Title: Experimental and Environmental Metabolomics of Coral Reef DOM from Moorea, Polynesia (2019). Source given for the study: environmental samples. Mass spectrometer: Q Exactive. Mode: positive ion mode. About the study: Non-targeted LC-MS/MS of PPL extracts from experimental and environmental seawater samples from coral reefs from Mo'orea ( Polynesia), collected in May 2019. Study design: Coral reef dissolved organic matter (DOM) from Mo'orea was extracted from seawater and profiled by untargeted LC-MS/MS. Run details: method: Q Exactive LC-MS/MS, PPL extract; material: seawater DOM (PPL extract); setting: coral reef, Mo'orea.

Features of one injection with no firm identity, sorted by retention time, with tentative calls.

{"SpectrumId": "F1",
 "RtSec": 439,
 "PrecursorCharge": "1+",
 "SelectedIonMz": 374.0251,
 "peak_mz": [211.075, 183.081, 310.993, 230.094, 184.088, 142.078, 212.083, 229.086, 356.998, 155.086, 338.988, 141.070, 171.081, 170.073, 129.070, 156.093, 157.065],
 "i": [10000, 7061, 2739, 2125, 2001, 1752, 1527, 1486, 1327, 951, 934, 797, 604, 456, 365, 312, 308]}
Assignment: Precursor loses NH3 to 356.998. Low-mass fragments fit 155.086 C12H11+, 141.070 C11H9+. Candidate ion formulas, none certain: C18H13ClNO4S+, score 0.49. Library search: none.

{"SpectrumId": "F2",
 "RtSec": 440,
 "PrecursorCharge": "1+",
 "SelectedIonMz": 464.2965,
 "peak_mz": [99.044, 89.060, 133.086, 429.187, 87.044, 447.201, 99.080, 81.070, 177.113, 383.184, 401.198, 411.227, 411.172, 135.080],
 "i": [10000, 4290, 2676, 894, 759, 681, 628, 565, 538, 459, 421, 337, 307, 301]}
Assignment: Low-mass fragments fit 133.086 C6H13O3+, 99.080 C6H11O+, 99.044 C5H7O2+, 89.060 C4H9O2+, 87.044 C4H7O2+, 81.070 C6H9+. Commonly read as 133.086 (polyethylene glycol unit), 89.060 (polyethylene glycol unit), though other structures fit. No formula scored well. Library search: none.

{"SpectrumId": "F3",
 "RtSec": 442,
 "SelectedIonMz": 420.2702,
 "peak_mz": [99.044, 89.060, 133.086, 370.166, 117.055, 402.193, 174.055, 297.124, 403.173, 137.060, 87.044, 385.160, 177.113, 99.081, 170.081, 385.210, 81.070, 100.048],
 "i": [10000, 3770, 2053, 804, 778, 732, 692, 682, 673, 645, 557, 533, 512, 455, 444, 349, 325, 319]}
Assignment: Low-mass fragments fit 137.060 C8H9O2+, 133.086 C6H13O3+, 117.055 C5H9O3+, 99.044 C5H7O2+, 89.060 C4H9O2+, 87.044 C4H7O2+. Commonly read as 133.086 (polyethylene glycol unit), 89.060 (polyethylene glycol unit), though other structures fit. No formula scored well. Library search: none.

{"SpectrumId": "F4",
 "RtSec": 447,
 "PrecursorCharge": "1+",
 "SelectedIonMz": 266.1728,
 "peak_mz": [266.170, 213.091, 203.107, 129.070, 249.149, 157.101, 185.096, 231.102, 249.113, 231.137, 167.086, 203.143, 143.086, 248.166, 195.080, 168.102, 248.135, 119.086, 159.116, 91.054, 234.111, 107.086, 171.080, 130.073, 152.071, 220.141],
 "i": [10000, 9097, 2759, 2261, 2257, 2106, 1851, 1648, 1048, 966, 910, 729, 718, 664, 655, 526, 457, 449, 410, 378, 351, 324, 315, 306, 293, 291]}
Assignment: No formula scored well. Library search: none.

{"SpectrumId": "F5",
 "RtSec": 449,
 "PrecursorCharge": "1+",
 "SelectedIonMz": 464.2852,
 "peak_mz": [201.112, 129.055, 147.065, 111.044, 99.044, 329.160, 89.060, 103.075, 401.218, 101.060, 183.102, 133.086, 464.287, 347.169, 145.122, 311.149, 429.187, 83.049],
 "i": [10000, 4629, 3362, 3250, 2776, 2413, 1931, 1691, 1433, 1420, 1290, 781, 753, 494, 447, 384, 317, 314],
 "ion": ["C10H17O4+", "C6H9O3+", "C6H11O4+", "C6H7O2+", "C5H7O2+", "", "C4H9O2+", "C5H11O2+", "C20H33O8+", "C5H9O2+", "C10H15O3+", "C6H13O3+", "precursor", "C16H27O8+", "C8H17O2+", "", "", ""]}
Assignment: C22H42NO9+; most likely C22H38O9 as [M+NH4]+. No structure assigned. Confidence 0.81.

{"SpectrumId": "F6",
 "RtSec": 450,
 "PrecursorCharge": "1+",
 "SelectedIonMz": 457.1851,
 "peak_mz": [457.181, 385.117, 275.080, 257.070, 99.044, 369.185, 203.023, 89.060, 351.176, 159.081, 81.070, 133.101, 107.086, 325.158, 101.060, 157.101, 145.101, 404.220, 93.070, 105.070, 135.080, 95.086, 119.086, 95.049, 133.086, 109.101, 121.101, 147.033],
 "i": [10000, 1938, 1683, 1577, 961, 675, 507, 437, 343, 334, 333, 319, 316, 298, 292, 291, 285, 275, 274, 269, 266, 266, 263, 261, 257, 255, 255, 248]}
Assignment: Low-mass fragments fit 157.101 C12H13+, 145.101 C11H13+, 135.080 C9H11O+, 133.101 C10H13+, 133.086 C6H13O3+, 121.101 C9H13+, 119.086 C9H11+, 109.101 C8H13+, 107.086 C8H11+, 105.070 C8H9+, 101.060 C5H9O2+, 99.044 C5H7O2+, 95.086 C7H11+, 95.049 C6H7O+, 93.070 C7H9+, 89.060 C4H9O2+, 81.070 C6H9+. Commonly read as 89.060 (polyethylene glycol unit), though other structures fit. Candidate ion formulas, none certain: C17H33N2O10S+, score 0.09. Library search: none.

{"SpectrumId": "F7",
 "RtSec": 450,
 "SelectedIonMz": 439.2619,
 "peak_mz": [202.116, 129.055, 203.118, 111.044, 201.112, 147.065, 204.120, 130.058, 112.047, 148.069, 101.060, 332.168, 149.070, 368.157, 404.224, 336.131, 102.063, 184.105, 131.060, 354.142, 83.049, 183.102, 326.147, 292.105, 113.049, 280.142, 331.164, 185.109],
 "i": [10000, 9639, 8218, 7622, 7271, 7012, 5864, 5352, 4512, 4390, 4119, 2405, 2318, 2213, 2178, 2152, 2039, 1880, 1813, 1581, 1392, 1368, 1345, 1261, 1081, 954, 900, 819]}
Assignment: Precursor loses H2O + NH3 to 404.224. Low-mass fragments fit 147.065 C6H11O4+, 129.055 C6H9O3+, 111.044 C6H7O2+, 101.060 C5H9O2+, 83.049 C5H7O+. No formula scored well. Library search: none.

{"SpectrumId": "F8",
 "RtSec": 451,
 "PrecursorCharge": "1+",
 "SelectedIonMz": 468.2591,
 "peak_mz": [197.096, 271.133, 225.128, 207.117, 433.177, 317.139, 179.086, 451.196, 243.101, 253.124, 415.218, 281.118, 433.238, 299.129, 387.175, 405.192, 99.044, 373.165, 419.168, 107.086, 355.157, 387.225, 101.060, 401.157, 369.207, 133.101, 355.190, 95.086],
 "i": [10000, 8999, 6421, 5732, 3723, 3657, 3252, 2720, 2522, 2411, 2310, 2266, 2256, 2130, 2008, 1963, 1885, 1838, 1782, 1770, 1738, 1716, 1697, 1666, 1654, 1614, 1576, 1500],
 "ion": ["C14H13O+", "", "C16H17O+", "C16H15+", "", "", "C14H11+", "", "C15H15O3+", "", "", "", "", "", "", "C22H29O7+", "C5H7O2+", "C21H25O6+", "", "C8H11+", "", "C19H33NO7+•", "C5H9O2+", "", "C23H29O4+", "C10H13+", "C22H27O4+", "C7H11+"]}
Assignment: Ion formula probably C24H38NO8+. Confidence 0.56.

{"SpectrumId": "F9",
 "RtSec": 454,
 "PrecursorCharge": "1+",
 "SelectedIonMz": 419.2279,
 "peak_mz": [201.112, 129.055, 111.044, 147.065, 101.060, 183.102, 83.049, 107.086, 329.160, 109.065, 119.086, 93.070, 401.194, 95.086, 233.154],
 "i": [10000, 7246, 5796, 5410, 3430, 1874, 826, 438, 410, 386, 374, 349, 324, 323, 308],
 "ion": ["C10H17O4+", "C6H9O3+", "C6H7O2+", "C6H11O4+", "C5H9O2+", "C10H15O3+", "C5H7O+", "C8H11+", "C16H25O7+", "", "", "", "", "", ""]}
Assignment: [M+H]+ of C20H34O9; best candidate, uncertain: (AA-BD)2 linear, O=C(O)CCCCC(=O)OCCCCOC(=O)CCCCC(=O)OCCCCO. Class: Hydroxy acids and derivatives. Confidence 0.60.
Structure candidates for C20H34O9 [M+H]+, most likely first: (AA-BD)2 linear, O=C(O)CCCCC(=O)OCCCCOC(=O)CCCCC(=O)OCCCCO 60% | none of these 40%

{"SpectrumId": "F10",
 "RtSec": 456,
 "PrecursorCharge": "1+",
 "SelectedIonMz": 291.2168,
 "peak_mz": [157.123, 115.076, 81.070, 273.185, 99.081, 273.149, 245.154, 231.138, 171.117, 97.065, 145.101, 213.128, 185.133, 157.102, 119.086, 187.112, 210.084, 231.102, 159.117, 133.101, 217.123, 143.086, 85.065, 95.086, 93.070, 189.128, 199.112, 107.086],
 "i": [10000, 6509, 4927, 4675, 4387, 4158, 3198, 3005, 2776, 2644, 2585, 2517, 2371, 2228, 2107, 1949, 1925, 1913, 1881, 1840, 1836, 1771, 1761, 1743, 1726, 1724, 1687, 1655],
 "ion": ["C9H17O2+", "C6H11O2+", "C6H9+", "", "C6H11O+", "", "", "", "", "C6H9O+", "C11H13+", "", "", "C12H13+", "C9H11+", "", "", "", "C12H15+", "C10H13+", "", "C11H11+", "C5H9O+", "C7H11+", "C7H9+", "C13H17O+", "", "C8H11+"]}
Assignment: Ion formula probably C15H31O5+. This scan alone may not settle the call. Confidence 0.74.

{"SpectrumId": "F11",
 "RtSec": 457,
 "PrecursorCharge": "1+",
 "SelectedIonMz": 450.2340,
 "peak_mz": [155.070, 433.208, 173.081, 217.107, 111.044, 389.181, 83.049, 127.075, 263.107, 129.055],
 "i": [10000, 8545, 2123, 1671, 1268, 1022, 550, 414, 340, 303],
 "ion": ["C8H11O3+", "C20H33O10+", "C8H13O4+", "C10H17O5+", "C6H7O2+", "C18H29O9+", "C5H7O+", "C7H11O2+", "", ""]}
Assignment: Likely 1,4,7,14,17,20-hexaoxacyclohexacosane-8,13,21,26-tetrone, O=C1CCCCC(=O)OCCOCCOC(=O)CCCCC(=O)OCCOCCO1 (C20H32O10, [M+NH4]+). Class: Carboxylic acids and derivatives. Confidence 0.72.
Structure candidates for C20H32O10 [M+NH4]+, most likely first: 1,4,7,14,17,20-hexaoxacyclohexacosane-8,13,21,26-tetrone, O=C1CCCCC(=O)OCCOCCOC(=O)CCCCC(=O)OCCOCCO1 72% | none of these 28%

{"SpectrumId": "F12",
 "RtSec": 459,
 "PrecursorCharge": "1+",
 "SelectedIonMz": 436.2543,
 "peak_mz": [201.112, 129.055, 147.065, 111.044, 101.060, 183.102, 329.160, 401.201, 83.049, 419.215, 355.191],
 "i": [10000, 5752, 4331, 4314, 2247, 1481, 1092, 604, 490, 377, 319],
 "ion": ["C10H17O4+", "C6H9O3+", "C6H11O4+", "C6H7O2+", "C5H9O2+", "C10H15O3+", "", "", "C5H7O+", "", ""]}
Assignment: [M+NH4]+ of C20H34O9; best candidate, uncertain: (AA-BD)2 linear, O=C(O)CCCCC(=O)OCCCCOC(=O)CCCCC(=O)OCCCCO. Class: Hydroxy acids and derivatives. Confidence 0.61.
Structure candidates for C20H34O9 [M+NH4]+, most likely first: (AA-BD)2 linear, O=C(O)CCCCC(=O)OCCCCOC(=O)CCCCC(=O)OCCCCO 61% | none of these 39%

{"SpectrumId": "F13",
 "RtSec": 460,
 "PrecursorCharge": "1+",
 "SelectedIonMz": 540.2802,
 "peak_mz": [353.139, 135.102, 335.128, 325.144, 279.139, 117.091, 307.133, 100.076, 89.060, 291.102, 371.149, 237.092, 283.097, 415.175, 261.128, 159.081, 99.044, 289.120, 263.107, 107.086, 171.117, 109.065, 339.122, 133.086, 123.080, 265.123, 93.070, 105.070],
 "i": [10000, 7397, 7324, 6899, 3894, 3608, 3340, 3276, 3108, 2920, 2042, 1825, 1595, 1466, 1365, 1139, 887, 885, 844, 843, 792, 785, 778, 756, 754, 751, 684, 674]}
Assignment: Ion formula probably C27H42NO10+. Some main peaks are unassigned, so the spectrum may be mixed.

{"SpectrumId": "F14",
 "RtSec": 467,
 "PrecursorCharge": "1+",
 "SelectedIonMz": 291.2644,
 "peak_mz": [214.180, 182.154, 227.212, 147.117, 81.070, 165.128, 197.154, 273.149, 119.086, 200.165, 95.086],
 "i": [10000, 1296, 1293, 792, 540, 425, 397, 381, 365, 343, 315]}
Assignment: Low-mass fragments fit 81.070 C6H9+. Candidate ion formulas, none certain: C15H35N2O3+, score 0.11. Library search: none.

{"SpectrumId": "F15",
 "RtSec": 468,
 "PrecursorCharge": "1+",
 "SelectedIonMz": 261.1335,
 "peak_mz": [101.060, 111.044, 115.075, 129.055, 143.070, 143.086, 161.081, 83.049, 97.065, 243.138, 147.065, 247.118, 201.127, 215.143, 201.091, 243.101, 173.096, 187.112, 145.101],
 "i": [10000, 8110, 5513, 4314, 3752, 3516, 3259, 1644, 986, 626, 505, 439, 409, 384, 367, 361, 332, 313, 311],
 "ion": ["C5H9O2+", "C6H7O2+", "C6H11O2+", "C6H9O3+", "C7H11O3+", "C11H11+", "C7H13O4+", "C5H7O+", "C6H9O+", "", "C6H11O4+", "C11H19O6+", "", "", "", "", "", "", ""]}
Assignment: C12H21O6+; most likely C12H20O6 as [M+H]+. No structure assigned. Confidence 0.89.

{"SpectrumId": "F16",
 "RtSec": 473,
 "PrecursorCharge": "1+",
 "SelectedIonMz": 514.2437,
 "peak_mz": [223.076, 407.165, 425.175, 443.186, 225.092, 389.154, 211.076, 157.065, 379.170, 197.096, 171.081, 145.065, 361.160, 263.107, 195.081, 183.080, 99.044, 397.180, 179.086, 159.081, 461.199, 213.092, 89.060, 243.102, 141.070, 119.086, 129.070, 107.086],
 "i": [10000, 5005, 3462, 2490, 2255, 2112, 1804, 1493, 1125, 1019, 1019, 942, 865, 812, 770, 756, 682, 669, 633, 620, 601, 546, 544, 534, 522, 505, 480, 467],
 "ion": ["C15H11O2+", "", "C28H25O4+", "C28H27O5+", "C15H13O2+", "", "C14H11O2+", "C11H9O+", "C27H23O2+", "C14H13O+", "C12H11O+", "C10H9O+", "", "C18H15O2+", "C14H11O+", "C13H11O+", "C5H7O2+", "C27H25O3+", "C14H11+", "C11H11O+", "", "C14H13O2+", "", "C15H15O3+", "C11H9+", "C9H11+", "C10H9+", "C8H11+"]}
Assignment: C28H36NO8+; most likely C28H32O8 as [M+NH4]+. No structure assigned. Confidence 0.90.

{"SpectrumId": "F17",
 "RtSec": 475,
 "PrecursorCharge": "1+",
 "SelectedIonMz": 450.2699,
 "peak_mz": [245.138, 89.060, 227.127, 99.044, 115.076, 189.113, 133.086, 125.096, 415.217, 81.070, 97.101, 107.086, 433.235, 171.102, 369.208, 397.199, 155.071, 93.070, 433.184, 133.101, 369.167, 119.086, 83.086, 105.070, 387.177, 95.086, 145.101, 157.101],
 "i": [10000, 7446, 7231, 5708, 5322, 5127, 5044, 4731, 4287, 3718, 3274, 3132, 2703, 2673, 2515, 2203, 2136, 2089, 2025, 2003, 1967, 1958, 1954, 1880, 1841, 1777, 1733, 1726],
 "ion": ["C12H21O5+", "C4H9O2+", "C12H19O4+", "C5H7O2+", "C6H11O2+", "C9H17O4+", "C6H13O3+", "C8H13O+", "", "C6H9+", "C7H13+", "C8H11+", "", "C9H15O3+", "", "", "C8H11O3+", "C7H9+", "", "C10H13+", "", "C9H11+", "C6H11+", "C8H9+", "", "C7H11+", "C11H13+", "C12H13+"]}
Assignment: Ion formula probably C21H40NO9+. Confidence 0.59.

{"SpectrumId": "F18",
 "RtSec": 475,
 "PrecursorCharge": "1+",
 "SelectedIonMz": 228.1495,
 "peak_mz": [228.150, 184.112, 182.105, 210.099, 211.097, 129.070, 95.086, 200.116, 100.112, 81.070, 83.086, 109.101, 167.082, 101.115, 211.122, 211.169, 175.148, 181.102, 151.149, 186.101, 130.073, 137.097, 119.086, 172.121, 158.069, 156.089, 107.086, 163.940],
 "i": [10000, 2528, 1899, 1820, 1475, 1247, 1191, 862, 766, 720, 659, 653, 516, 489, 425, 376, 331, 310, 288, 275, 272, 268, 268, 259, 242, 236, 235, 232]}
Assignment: Composition C14H18N3+; not identified further. This scan alone may not settle the call.

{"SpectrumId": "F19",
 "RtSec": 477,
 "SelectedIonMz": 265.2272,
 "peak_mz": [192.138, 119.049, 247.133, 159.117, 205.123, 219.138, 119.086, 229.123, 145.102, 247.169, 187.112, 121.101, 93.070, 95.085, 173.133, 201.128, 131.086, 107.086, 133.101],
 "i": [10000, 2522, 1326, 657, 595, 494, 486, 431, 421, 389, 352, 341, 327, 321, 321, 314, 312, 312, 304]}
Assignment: Candidate ion formulas, none certain: C16H29N2O+, score 0.24. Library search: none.
